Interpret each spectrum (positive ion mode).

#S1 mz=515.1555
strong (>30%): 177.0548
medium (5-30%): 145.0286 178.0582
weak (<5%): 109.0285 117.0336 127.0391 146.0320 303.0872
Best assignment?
Ion C26H27O11+, likely [M+H]+ of C26H26O11; structure open. Estimated probability 0.71. It comes off at 3.7 min.
Fragment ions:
  303.0872 C16H15O6+
  177.0548 C10H9O3+
  145.0286 C9H5O2+
Possible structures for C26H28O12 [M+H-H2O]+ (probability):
  9% COc1cc(C=CC(=O)OC2C(O)C(O)C(O)C(OC(=O)C=Cc3ccc(O)c(OC)c3)C2O)ccc1O
  6% COc1cc(C=CC(=O)OC2C(O)C(O)C(OC(=O)C=Cc3ccc(O)c(OC)c3)C(O)C2O)ccc1O
  85% not listed

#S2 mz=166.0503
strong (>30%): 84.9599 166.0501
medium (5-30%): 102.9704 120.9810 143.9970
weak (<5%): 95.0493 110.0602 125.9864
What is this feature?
Reads as calcium adduct ion (CaC2H12N3O3+). Estimated probability 0.59. It comes off at 3.7 min.

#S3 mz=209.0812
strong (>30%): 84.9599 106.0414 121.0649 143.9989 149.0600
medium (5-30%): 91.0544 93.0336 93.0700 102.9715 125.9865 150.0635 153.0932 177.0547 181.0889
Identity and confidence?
Ion formula C11H13O4+; adduct and structure open. Estimated probability 0.99. It comes off at 3.7 min.
Fragment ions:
  177.0547 C10H9O3+ loss of CH4O
  149.0600 C9H9O2+ loss of C2H4O2
  121.0649 C8H9O+ loss of C3H4O3
  106.0414 C7H6O+•
  93.0700 C7H9+
  93.0336 C6H5O+
  91.0544 C7H7+

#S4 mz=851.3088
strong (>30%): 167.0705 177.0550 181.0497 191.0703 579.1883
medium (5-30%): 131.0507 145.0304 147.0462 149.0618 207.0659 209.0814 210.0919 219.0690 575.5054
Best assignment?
Ion formula probably C44H51O17+. This ion alone may not settle the call. Estimated probability 0.56. It comes off at 3.7 min.
Fragment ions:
  579.1883 C31H31O11+
  209.0814 C11H13O4+
  207.0659 C11H11O4+
  191.0703 C11H11O3+
  181.0497 C9H9O4+
  177.0550 C10H9O3+
  167.0705 C9H11O3+

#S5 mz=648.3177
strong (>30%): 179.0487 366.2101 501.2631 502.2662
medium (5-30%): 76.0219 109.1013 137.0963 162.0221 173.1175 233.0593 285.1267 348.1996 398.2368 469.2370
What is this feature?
By mass alone: 109.1013 C8H13+. No confident formula. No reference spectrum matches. It comes off at 3.7 min.

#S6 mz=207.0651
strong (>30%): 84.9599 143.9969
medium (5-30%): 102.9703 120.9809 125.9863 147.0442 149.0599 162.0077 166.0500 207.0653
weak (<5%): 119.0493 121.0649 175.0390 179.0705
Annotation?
Reads as calcium adduct ion (CaC5H15N2O4+). May be an in-source fragment. Estimated probability 0.87. It comes off at 3.7 min.

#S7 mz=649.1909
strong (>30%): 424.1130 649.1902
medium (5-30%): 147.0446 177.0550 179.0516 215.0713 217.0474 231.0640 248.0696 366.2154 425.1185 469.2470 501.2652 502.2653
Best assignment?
Ion formula probably C32H34NaO13+. Estimated probability 0.56. It comes off at 3.8 min.
Fragment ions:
  649.1902 C32H34NaO13+ precursor
  424.1130 C21H21NaO8+•
  231.0640 C11H12NaO4+
  217.0474 C10H10NaO4+
  215.0713 C13H11O3+
  177.0550 C10H9O3+
  147.0446 C9H7O2+

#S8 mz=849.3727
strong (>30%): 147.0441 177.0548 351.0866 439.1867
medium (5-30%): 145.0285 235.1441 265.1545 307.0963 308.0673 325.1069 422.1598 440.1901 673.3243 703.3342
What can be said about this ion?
Ion C47H53N4O11+, likely [M+H]+ of C47H52N4O11; structure open. Estimated probability 0.76. It comes off at 3.8 min.
Fragment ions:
  439.1867 C24H27N2O6+
  422.1598 C24H24NO6+
  308.0673 C16H10N3O4+
  265.1545 C14H21N2O3+
  235.1441 C13H19N2O2+
  177.0548 C10H9O3+
  147.0441 C9H7O2+
  145.0285 C9H5O2+

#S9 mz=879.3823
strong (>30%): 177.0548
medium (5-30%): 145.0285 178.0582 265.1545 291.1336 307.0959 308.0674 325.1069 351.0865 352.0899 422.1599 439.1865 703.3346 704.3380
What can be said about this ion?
Ion C48H55N4O12+, likely [M+H]+ of C48H54N4O12; structure open. Estimated probability 0.88. It comes off at 3.8 min.
Fragment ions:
  439.1865 C24H27N2O6+
  422.1599 C24H24NO6+
  308.0674 C16H10N3O4+
  307.0959 C19H15O4+
  291.1336 C15H19N2O4+
  265.1545 C14H21N2O3+
  177.0548 C10H9O3+
  145.0285 C9H5O2+

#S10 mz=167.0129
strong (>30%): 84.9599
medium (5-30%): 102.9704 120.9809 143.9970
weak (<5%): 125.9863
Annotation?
Reads as calcium adduct ion (CaC5H7N2O2+). Estimated probability 0.89. It comes off at 3.8 min.

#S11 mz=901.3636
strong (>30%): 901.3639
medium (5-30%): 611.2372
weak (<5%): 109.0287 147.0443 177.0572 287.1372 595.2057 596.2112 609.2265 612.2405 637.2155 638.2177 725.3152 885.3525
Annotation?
Ion C48H54N4NaO12+, likely [M+Na]+ of C48H54N4O12; structure open. This ion alone may not settle the call. Estimated probability 0.83. It comes off at 3.8 min.
Fragment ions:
  901.3639 C48H54N4NaO12+ precursor
  287.1372 C14H20N2NaO3+
  177.0572 C13H7N+•
  147.0443 C9H7O2+
  109.0287 C6H5O2+

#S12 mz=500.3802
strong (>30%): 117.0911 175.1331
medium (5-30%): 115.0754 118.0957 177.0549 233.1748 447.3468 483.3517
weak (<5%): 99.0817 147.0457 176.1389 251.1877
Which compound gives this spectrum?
[M+NH4]+ of C24H50O9, probably PPG (8), CC(O)COC(C)COC(C)COC(C)COC(C)COC(C)COC(C)COC(C)CO. Likely class: Organooxygen compounds. Estimated probability 0.76. It comes off at 3.8 min.
Fragment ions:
  483.3517 C24H51O9+ loss of NH3
  233.1748 C12H25O4+
  177.0549 C10H9O3+
  175.1331 C9H19O3+
  117.0911 C6H13O2+
  115.0754 C6H11O2+
Possible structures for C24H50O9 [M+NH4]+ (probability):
  76% PPG (8), CC(O)COC(C)COC(C)COC(C)COC(C)COC(C)COC(C)COC(C)CO
  5% OCCCOCCCOCCCOCCCOCCCOCCCOCCCOCCCO
  4% CC(O)COC(C)COC(C)COC(C)COCC(C)OCC(C)OCC(C)OCC(C)O
  15% not listed

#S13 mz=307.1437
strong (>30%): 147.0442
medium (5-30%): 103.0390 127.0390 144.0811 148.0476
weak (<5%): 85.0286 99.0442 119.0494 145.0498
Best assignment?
Tentatively O=C(C=Cc1ccc(O)cc1)NCCc1c[nH]c2ccccc12 (C19H18N2O2, [M+H]+). Estimated probability 0.55. It comes off at 3.8 min.
Fragment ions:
  147.0442 C9H7O2+
  144.0811 C10H10N+
  119.0494 C8H7O+
  85.0286 C4H5O2+
Possible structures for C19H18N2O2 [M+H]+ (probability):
  55% O=C(C=Cc1ccc(O)cc1)NCCc1c[nH]c2ccccc12
  3% O=C(C=Cc1ccc(O)cc1)NCCc1cc2ccccc2[nH]1
  42% not listed

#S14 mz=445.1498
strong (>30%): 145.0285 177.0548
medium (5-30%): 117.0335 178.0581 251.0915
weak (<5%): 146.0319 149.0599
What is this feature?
Tentatively Diferuloyl glycerol, COc1cc(C=CC(=O)OCC(O)COC(=O)C=Cc2ccc(O)c(OC)c2)ccc1O (C23H24O9, [M+H]+). Estimated probability 0.61. It comes off at 3.9 min.
Fragment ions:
  251.0915 C13H15O5+
  177.0548 C10H9O3+
  145.0285 C9H5O2+
  117.0335 C8H5O+
Possible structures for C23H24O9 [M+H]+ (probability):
  61% Diferuloyl glycerol, COc1cc(C=CC(=O)OCC(O)COC(=O)C=Cc2ccc(O)c(OC)c2)ccc1O
  26% 1,2-diferuloyl-glycerol, COc1cc(C=CC(=O)OCC(CO)OC(=O)C=Cc2ccc(O)c(OC)c2)ccc1O
  13% not listed

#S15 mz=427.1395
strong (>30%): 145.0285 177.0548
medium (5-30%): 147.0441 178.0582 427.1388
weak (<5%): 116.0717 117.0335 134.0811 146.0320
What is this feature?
Ion formula probably C23H23O8+. Estimated probability 0.84. It comes off at 3.9 min.
Fragment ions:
  427.1388 C23H23O8+ precursor
  177.0548 C10H9O3+
  147.0441 C9H7O2+
  145.0285 C9H5O2+
  117.0335 C8H5O+
Possible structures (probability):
  24% Diferuloyl glycerol, COc1cc(C=CC(=O)OCC(O)COC(=O)C=Cc2ccc(O)c(OC)c2)ccc1O as [M+H-H2O]+
  5% COc1cc(C=CC(=O)C(CC(=O)O)=C(O)C=Cc2ccc(O)c(OC)c2)ccc1O as [M+H]+
  4% 1,2-diferuloyl-glycerol, COc1cc(C=CC(=O)OCC(CO)OC(=O)C=Cc2ccc(O)c(OC)c2)ccc1O as [M+H-H2O]+
  67% not listed

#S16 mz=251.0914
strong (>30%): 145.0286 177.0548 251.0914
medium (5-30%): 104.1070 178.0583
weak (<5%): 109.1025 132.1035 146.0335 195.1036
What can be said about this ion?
Ion formula probably C13H15O5+. Estimated probability 0.57. It comes off at 3.9 min.
Fragment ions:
  251.0914 C13H15O5+ precursor
  177.0548 C10H9O3+ loss of C3H6O2
  145.0286 C9H5O2+
Possible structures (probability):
  10% 1-feruloyl-glycerol, COc1cc(C=CC(=O)OCC(O)CO)ccc1O as [M+H-H2O]+
  6% COc1cc(C=CC(=O)OCC2CO2)ccc1O as [M+H]+
  84% not listed

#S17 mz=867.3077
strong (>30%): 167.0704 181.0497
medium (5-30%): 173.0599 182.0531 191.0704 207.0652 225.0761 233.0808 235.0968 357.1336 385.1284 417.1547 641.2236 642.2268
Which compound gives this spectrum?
Ion C44H51O18+, likely [M+H]+ of C44H50O18; structure open. Estimated probability 0.84. It comes off at 3.9 min.
Fragment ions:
  641.2236 C33H37O13+
  417.1547 C22H25O8+
  385.1284 C21H21O7+
  357.1336 C20H21O6+
  235.0968 C13H15O4+
  233.0808 C13H13O4+
  225.0761 C11H13O5+
  207.0652 C11H11O4+
  191.0704 C11H11O3+
  181.0497 C9H9O4+
  173.0599 C11H9O2+
  167.0704 C9H11O3+
Possible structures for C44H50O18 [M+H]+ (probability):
  13% COc1cc(C(=O)C(CO)Oc2c(OC)cc(C3OCC4C(c5cc(OC)c(OC(CO)C(=O)c6cc(OC)c(O)c(OC)c6)c(OC)c5)OCC34)cc2OC)cc(OC)c1O (in silico)
  87% not listed

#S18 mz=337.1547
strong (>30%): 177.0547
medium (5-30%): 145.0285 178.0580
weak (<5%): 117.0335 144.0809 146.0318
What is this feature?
[M+H]+ of C20H20N2O3, probably COc1cc(C=CC(=O)NCCc2c[nH]c3ccccc23)ccc1O. Estimated probability 0.76. It comes off at 3.9 min.
Fragment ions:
  177.0547 C10H9O3+ feruloyl acylium
  145.0285 C9H5O2+
Possible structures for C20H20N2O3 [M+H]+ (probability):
  76% COc1cc(C=CC(=O)NCCc2c[nH]c3ccccc23)ccc1O
  24% not listed

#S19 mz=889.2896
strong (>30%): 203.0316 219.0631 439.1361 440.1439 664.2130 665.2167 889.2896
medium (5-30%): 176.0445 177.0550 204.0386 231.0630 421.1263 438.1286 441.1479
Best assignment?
Ion C44H50NaO18+, likely [M+Na]+ of C44H50O18; structure open. Estimated probability 0.81. It comes off at 3.9 min.
Fragment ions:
  889.2896 C44H50NaO18+ precursor
  440.1439 C22H25NaO8+•
  439.1361 C22H24NaO8+
  438.1286 C22H23NaO8+•
  231.0630 C11H12NaO4+
  219.0631 C10H12NaO4+
  204.0386 C9H9NaO4+•
  203.0316 C9H8NaO4+
  177.0550 C10H9O3+
  176.0445 C8H9NaO3+•
Possible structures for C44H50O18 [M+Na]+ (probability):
  20% COc1cc(C(=O)C(CO)Oc2c(OC)cc(C3OCC4C(c5cc(OC)c(OC(CO)C(=O)c6cc(OC)c(O)c(OC)c6)c(OC)c5)OCC34)cc2OC)cc(OC)c1O (in silico)
  80% not listed

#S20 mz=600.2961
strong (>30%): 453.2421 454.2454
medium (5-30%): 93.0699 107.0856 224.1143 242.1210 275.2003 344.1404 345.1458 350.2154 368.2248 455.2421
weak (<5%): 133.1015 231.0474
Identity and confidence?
Ion formula probably C28H46N3O9S+. This ion alone may not settle the call. Estimated probability 0.58. It comes off at 3.9 min.
Fragment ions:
  453.2421 C23H37N2O5S+
  368.2248 C20H34NO3S+
  350.2154 C20H32NO2S+
  344.1404 C15H24N2O5S+•
  275.2003 C18H27O2+
  242.1210 C12H20NO2S+
  224.1143 C8H18NO6+
  133.1015 C10H13+
  107.0856 C8H11+
  93.0699 C7H9+

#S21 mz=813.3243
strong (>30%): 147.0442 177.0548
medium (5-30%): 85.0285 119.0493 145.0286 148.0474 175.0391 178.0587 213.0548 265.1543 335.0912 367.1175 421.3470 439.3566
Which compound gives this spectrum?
Ion formula probably C44H49N2O13+. This ion alone may not settle the call. Estimated probability 0.64. It comes off at 3.9 min.
Fragment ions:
  367.1175 C21H19O6+
  335.0912 C20H15O5+
  265.1543 C14H21N2O3+
  213.0548 C13H9O3+
  177.0548 C10H9O3+
  175.0391 C10H7O3+
  147.0442 C9H7O2+
  145.0286 C9H5O2+
  119.0493 C8H7O+
  85.0285 C4H5O2+

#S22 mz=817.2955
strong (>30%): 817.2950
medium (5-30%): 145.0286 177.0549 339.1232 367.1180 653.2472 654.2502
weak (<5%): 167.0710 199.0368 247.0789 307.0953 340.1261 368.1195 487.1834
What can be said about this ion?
Ion formula probably C44H46N2NaO12+. This ion alone may not settle the call. Estimated probability 0.69. It comes off at 3.9 min.
Fragment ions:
  817.2950 C44H46N2NaO12+ precursor
  367.1180 C21H19O6+
  339.1232 C20H19O5+
  247.0789 C8H16NaO7+
  199.0368 C10H8NaO3+
  177.0549 C10H9O3+
  167.0710 C9H11O3+
  145.0286 C9H5O2+

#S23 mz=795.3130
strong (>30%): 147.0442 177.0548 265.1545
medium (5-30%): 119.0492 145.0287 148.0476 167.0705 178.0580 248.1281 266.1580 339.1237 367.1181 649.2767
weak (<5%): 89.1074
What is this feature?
Ion formula probably C44H47N2O12+. Estimated probability 0.70. It comes off at 3.9 min.
Fragment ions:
  367.1181 C21H19O6+
  339.1237 C20H19O5+
  265.1545 C14H21N2O3+
  248.1281 C14H18NO3+
  177.0548 C10H9O3+
  167.0705 C9H11O3+
  147.0442 C9H7O2+
  145.0287 C9H5O2+
  119.0492 C8H7O+
  89.1074 C4H13N2+

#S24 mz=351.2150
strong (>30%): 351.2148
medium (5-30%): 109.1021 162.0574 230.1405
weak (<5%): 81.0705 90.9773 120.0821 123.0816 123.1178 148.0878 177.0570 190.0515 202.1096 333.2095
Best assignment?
By mass alone: 123.1178 C9H15+, 109.1021 C8H13+, 81.0705 C6H9+. No confident formula. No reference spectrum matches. It comes off at 3.9 min.

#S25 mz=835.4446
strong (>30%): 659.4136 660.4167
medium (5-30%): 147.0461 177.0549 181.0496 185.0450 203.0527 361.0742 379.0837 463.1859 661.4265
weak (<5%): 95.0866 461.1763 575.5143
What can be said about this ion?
Tentatively CC1(C)CC(O)C2(COC3OC(CO)C(O)C(O)C3O)C(O)CC3(C)C(=CCC4C5(C)CCC(OC6OC(C(=O)O)C(O)C(O)C6O)C(C)(C)C5CCC43C)C2C1 or a related isomer (C42H68O15, [M+Na]+). Estimated probability 0.50. It comes off at 3.9 min.
Fragment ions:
  661.4265 C36H62NaO9+
  659.4136 C36H60NaO9+
  461.1763 C22H30NaO9+
  361.0742 C12H18NaO11+
  203.0527 C6H12NaO6+
  185.0450 C8H9O5+
  181.0496 C9H9O4+
  177.0549 C10H9O3+
  95.0866 C7H11+

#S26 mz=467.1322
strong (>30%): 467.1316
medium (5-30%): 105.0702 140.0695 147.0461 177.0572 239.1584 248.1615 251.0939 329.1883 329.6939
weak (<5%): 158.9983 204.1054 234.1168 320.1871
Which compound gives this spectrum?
Ion formula probably C23H24NaO9+. This ion alone may not settle the call. It comes off at 3.9 min.

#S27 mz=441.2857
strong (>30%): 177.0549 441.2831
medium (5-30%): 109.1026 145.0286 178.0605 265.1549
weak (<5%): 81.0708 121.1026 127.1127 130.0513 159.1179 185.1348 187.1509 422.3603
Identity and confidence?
By mass alone: 159.1179 C12H15+, 127.1127 C8H15O+. No confident formula. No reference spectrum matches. It comes off at 4.0 min.

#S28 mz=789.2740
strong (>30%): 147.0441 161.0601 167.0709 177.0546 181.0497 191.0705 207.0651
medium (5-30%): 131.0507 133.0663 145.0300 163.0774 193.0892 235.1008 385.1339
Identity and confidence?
Ion formula probably C42H45O15+. Estimated probability 0.80. It comes off at 4.0 min.
Fragment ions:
  385.1339 C14H25O12+
  207.0651 C11H11O4+
  191.0705 C11H11O3+
  181.0497 C9H9O4+
  177.0546 C10H9O3+
  167.0709 C9H11O3+
  161.0601 C10H9O2+
  147.0441 C9H7O2+

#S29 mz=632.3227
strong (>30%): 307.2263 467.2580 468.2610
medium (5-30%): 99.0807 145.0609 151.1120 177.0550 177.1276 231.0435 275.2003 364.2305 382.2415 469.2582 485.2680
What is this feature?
Ion formula probably C29H50N3O10S+. A better scan would help confirm this. Estimated probability 0.72. It comes off at 4.0 min.
Fragment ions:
  485.2680 C24H41N2O6S+
  382.2415 C21H36NO3S+
  364.2305 C21H34NO2S+
  307.2263 C19H31O3+
  275.2003 C18H27O2+
  177.1276 C12H17O+
  177.0550 C10H9O3+
  151.1120 C10H15O+
  145.0609 C5H9N2O3+
  99.0807 C6H11O+

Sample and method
Organism: Zea mays with Bacillus subtilis
MS platform: Q-Exactive
Preparation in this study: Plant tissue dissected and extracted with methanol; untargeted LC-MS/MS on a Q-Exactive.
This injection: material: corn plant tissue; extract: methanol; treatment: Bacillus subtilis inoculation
Data set: Corn-Bacillus Interaction V
Accession: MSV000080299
